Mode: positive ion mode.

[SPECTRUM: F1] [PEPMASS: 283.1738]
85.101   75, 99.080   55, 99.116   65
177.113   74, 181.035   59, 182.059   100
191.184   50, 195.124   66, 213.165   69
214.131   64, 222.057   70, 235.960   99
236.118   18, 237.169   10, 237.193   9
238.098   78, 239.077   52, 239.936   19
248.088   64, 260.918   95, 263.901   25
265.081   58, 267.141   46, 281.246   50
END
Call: Losses from the precursor: CH2O2 to 237.169. Fragments with one fitting formula: 99.116 C7H15+, 85.101 C6H13+. Formula: undetermined. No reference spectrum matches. Retention 68 s.

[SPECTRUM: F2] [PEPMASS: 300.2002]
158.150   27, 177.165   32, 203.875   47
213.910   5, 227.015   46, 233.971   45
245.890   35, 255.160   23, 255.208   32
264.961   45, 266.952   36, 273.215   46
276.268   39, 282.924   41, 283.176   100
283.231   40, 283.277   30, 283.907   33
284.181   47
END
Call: Ion formula probably C12H30NO7+. A better scan would help confirm this. Much of the strong signal is not assigned to this ion. Retention 75 s.

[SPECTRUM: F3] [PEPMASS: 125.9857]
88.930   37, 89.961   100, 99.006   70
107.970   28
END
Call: Ion formula probably C3H6Cl2N+. A better scan would help confirm this. Retention 119 s.

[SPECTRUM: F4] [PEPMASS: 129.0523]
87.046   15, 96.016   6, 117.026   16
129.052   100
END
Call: Ion formula probably C4H10NaO3+. (p = 0.42). Retention 126 s.
Annotated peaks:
- 87.046: C4H7O2+ (loss of H3NaO)
- 129.052: precursor

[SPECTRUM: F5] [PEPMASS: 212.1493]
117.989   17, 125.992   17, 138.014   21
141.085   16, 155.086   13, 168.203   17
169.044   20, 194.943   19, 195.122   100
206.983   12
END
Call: Losses from the precursor: NH3 to 195.122. Formula: undetermined. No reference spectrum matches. Retention 136 s.

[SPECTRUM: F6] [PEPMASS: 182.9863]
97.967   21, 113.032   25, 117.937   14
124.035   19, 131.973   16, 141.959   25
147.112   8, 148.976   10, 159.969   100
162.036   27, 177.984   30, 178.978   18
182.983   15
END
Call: Likely inorganic or metal-containing ion. (p = 0.80). Retention 136 s.

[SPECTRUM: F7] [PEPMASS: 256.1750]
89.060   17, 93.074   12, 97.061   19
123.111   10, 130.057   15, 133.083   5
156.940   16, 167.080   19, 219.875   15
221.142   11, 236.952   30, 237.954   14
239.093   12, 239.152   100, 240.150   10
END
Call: Ion formula probably C10H26NO6+. A better scan would help confirm this. Retention 138 s.

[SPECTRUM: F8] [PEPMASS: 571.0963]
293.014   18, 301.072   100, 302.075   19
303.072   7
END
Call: Formula candidates: C24H27O12S2+ (score 0.08, explains 100%). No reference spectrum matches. Retention 149 s.

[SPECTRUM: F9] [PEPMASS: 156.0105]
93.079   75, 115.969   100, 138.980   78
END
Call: Ion formula probably C6H6NO2S+. May be an in-source fragment. Much of the strong signal is not assigned to this ion. Retention 167 s.

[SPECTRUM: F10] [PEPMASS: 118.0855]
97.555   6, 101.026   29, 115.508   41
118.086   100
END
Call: Ion formula probably C5H12NO2+. A better scan would help confirm this. Retention 186 s.

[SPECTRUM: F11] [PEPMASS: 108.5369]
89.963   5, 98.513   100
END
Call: Likely inorganic or metal-containing ion. A better scan would help confirm this. (p = 0.78). Retention 196 s.

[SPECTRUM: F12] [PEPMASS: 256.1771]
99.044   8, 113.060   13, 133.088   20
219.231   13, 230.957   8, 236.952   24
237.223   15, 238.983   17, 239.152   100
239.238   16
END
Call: Losses from the precursor: NH3 to 239.152. Formula: undetermined. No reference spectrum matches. Retention 203 s.

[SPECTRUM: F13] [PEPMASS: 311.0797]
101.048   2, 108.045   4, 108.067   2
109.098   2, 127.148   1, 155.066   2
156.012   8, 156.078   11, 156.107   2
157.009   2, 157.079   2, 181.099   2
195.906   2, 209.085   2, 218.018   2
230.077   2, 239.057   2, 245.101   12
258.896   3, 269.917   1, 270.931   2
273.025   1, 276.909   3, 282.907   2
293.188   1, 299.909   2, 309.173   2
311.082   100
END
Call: Tentatively Sulfadimethoxine, COc1cc(NS(=O)(=O)c2ccc(N)cc2)nc(OC)n1 (C12H14N4O4S, [M+H]+). Class: Benzene and substituted derivatives. (p = 0.56). Retention 209 s.
Annotated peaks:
- 108.045: C6H6NO+
- 108.067: C3H10NO3+
- 155.066: C7H11N2S+
- 156.012: C6H6NO2S+
- 157.009: C5H5N2O2S+
- 181.099: C9H13N2O2+
- 209.085: C9H13N4S+
- 239.057: C12H7N4O2+ (loss of H8O2S)
- 245.101: C12H13N4O2+ (loss of H2O2S)
- 311.082: precursor
Ranked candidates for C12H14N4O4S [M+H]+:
- 56% Sulfadimethoxine, COc1cc(NS(=O)(=O)c2ccc(N)cc2)nc(OC)n1
- 18% Sulfadoxine, COc1ncnc(NS(=O)(=O)c2ccc(N)cc2)c1OC
- 10% sulphamoprine, COc1cc(OC)nc(NS(=O)(=O)c2ccc(N)cc2)n1
- 16% not listed

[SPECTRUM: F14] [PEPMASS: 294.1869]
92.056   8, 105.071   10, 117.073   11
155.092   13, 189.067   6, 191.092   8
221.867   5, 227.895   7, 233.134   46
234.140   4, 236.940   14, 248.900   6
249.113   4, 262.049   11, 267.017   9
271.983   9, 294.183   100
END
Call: Ion formula probably C20H24NO+. Retention 249 s.

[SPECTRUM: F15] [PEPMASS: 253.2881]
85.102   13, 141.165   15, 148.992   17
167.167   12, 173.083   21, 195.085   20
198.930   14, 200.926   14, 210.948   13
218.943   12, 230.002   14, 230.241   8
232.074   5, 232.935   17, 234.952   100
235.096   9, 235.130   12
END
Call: Fragments with one fitting formula: 141.165 C10H21+, 85.102 C6H13+. Formula: undetermined. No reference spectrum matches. Retention 262 s.

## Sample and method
Mass spectrometer: maXis
Method: C18 reverse phase, ESI positive, maXis
Run type: pooled QC
Title: Shiseido skin samples
Accession: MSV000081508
